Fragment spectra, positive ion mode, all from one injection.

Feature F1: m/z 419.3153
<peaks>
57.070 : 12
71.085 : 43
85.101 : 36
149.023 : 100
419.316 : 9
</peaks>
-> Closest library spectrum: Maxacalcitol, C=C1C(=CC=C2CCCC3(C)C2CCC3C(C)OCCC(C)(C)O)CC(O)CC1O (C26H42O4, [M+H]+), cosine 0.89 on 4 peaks; too weak to name it. Tentative formulas, best first: C26H43O4+ (score 0.90, explains 60%). The first would be C26H42O4 as [M+H]+. Assuming C26H43O4+: fragment formulas: 149.023 C8H5O3+, 85.101 C6H13+, 71.085 C5H11+. Retention 11.5 min.

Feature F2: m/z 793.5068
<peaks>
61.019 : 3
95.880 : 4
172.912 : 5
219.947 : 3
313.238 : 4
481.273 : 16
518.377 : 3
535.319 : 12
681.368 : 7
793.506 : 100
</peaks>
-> Tentative composition C42H74NaO12+. Another ion of the same compound would help confirm this. Retention 11.5 min.

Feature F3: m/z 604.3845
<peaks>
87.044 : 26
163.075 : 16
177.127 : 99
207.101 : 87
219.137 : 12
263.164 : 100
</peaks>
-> Assigned ions: 263.164 C16H23O3+, 219.137 C14H19O2+, 207.101 C12H15O3+, 177.127 C12H17O+, 163.075 C10H11O2+, 87.044 C4H7O2+. [M+NH4]+ of C34H50O8, probably Cc1cc(CCC(=O)OCCOCCOCCOC(=O)CCc2cc(C)c(O)c(C(C)(C)C)c2)cc(C(C)(C)C)c1O. Class: Benzene and substituted derivatives. (p = 0.84). Retention 10.9 min.
Ranked candidates for C34H50O8 [M+NH4]+: Cc1cc(CCC(=O)OCCOCCOCCOC(=O)CCc2cc(C)c(O)c(C(C)(C)C)c2)cc(C(C)(C)C)c1O: 0.84; not listed: 0.16

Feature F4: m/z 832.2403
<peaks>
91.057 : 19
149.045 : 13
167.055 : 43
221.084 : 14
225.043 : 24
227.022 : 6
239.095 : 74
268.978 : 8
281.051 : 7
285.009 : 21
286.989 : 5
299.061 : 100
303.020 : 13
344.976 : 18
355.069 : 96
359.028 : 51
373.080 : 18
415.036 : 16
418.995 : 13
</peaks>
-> Reads as siloxane background ion. (p = 0.95). Retention 10.8 min.

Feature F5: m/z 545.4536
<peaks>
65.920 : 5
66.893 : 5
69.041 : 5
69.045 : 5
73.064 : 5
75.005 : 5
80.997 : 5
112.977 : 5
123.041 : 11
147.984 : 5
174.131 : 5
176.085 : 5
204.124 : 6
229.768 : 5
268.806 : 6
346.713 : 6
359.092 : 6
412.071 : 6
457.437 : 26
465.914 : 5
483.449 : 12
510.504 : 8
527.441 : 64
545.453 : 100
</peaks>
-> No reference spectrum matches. Formula: undetermined. Losses from the precursor: H2O to 527.441. Retention 11.6 min.

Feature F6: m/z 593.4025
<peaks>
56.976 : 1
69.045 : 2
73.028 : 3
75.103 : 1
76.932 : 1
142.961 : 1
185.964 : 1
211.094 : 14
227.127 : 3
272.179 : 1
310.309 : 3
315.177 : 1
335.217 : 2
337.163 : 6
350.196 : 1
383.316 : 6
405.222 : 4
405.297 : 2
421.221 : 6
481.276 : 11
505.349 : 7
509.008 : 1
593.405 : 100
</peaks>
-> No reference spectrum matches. Formula: undetermined. Retention 11.4 min.

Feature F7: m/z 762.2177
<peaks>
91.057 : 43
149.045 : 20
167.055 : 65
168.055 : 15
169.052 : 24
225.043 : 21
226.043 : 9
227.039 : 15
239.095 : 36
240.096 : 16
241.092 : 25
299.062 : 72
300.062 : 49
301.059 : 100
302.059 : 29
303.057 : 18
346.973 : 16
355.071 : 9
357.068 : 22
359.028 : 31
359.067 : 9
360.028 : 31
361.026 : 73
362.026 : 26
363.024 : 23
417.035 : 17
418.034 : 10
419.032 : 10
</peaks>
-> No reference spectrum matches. Formula: undetermined. Retention 12.0 min.

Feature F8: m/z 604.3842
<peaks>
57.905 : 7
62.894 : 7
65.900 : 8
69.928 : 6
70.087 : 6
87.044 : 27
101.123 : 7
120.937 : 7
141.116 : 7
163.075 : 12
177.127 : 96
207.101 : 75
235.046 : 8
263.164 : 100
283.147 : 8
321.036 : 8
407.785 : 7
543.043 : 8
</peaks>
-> [M+NH4]+ of C34H50O8, probably Cc1cc(CCC(=O)OCCOCCOCCOC(=O)CCc2cc(C)c(O)c(C(C)(C)C)c2)cc(C(C)(C)C)c1O. (p = 0.81). Retention 10.9 min.
Ranked candidates for C34H50O8 [M+NH4]+: Cc1cc(CCC(=O)OCCOCCOCCOC(=O)CCc2cc(C)c(O)c(C(C)(C)C)c2)cc(C(C)(C)C)c1O: 0.81; not listed: 0.19

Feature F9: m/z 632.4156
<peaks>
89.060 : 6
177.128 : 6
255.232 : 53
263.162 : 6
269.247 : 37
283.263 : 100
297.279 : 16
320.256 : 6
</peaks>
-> Tentative composition C36H58NO8+. This scan alone may not settle the call. (p = 0.81). Retention 11.4 min.

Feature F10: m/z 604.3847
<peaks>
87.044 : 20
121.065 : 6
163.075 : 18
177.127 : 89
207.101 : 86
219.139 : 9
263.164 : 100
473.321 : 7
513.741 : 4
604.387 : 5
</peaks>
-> [M+NH4]+ of C34H50O8, probably Cc1cc(CCC(=O)OCCOCCOCCOC(=O)CCc2cc(C)c(O)c(C(C)(C)C)c2)cc(C(C)(C)C)c1O. Class: Benzene and substituted derivatives. (p = 0.83). Retention 11.1 min.
Ranked candidates for C34H50O8 [M+NH4]+: Cc1cc(CCC(=O)OCCOCCOCCOC(=O)CCc2cc(C)c(O)c(C(C)(C)C)c2)cc(C(C)(C)C)c1O: 0.83; not listed: 0.17

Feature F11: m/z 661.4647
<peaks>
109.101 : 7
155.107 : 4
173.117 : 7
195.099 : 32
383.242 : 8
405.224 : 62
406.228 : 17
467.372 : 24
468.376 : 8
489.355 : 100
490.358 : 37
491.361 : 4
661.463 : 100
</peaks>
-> Tentative composition C37H66NaO8+. Retention 11.7 min.

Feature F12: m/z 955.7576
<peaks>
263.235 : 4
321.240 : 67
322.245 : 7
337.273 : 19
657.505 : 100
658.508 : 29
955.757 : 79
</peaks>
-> Tentative composition C57H104NaO9+. Retention 11.7 min.

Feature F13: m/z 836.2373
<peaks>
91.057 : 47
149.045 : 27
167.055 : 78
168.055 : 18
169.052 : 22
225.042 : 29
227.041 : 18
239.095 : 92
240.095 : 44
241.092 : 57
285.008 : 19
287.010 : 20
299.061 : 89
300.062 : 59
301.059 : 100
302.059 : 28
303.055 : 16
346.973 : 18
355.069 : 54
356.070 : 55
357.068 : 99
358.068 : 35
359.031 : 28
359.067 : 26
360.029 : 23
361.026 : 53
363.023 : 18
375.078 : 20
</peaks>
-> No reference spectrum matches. Formula: undetermined. Retention 11.0 min.

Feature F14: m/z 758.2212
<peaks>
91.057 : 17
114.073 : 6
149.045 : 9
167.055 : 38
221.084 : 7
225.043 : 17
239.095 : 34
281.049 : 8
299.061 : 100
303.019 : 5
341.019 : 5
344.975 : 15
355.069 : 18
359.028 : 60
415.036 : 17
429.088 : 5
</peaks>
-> Reads as siloxane background ion. (p = 0.95). Retention 12.4 min.

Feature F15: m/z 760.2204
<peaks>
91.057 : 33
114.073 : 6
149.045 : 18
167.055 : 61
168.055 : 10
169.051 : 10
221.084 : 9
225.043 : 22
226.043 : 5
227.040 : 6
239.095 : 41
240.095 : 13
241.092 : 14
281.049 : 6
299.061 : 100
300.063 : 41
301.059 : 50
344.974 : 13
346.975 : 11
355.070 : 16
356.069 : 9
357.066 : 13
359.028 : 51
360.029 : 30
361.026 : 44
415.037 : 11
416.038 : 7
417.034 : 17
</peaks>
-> Reads as siloxane background ion. (p = 0.95). Retention 12.0 min.

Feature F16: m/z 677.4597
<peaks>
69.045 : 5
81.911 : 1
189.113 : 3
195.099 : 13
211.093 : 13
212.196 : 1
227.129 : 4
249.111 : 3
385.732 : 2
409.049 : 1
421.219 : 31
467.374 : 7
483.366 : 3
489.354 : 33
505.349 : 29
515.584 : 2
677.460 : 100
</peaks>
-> Tentative composition C37H66NaO9+. Retention 11.4 min.

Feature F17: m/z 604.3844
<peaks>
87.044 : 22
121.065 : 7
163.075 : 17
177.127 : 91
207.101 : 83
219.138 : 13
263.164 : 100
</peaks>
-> [M+NH4]+ of C34H50O8, probably Cc1cc(CCC(=O)OCCOCCOCCOC(=O)CCc2cc(C)c(O)c(C(C)(C)C)c2)cc(C(C)(C)C)c1O. (p = 0.84). Retention 11.2 min.
Ranked candidates for C34H50O8 [M+NH4]+: Cc1cc(CCC(=O)OCCOCCOCCOC(=O)CCc2cc(C)c(O)c(C(C)(C)C)c2)cc(C(C)(C)C)c1O: 0.84; not listed: 0.16

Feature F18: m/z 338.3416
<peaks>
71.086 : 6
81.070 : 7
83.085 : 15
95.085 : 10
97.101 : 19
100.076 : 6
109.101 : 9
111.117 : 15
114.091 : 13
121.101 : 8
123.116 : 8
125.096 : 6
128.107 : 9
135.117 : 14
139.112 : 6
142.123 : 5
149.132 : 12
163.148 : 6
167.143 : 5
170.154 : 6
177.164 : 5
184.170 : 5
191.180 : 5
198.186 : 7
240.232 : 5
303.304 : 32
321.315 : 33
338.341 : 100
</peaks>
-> Tentatively the lipid FA 22:1 amide (C22H43NO, [M+H]+). (p = 0.51). Retention 11.8 min.

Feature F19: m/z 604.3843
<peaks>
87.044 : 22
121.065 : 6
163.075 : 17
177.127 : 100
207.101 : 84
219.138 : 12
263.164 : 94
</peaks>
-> [M+NH4]+ of C34H50O8, probably Cc1cc(CCC(=O)OCCOCCOCCOC(=O)CCc2cc(C)c(O)c(C(C)(C)C)c2)cc(C(C)(C)C)c1O. (p = 0.85). Retention 11.4 min.
Ranked candidates for C34H50O8 [M+NH4]+: Cc1cc(CCC(=O)OCCOCCOCCOC(=O)CCc2cc(C)c(O)c(C(C)(C)C)c2)cc(C(C)(C)C)c1O: 0.85; not listed: 0.15

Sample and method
Instrument: LTQ Orbitrap Elite
Run type: blank
Title: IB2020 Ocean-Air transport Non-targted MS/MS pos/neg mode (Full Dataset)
